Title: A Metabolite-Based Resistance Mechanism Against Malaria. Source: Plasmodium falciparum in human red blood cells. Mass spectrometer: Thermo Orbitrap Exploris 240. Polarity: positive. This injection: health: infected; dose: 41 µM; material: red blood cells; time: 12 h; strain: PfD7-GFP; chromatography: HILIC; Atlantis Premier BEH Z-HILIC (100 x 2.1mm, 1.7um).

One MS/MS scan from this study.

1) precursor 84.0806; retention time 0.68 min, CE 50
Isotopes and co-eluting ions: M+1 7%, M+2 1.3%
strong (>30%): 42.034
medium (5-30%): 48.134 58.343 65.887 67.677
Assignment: Ion formula C5H10N+; adduct and structure open. May be an in-source fragment.
Assigned peaks: 42.034 C2H4N+
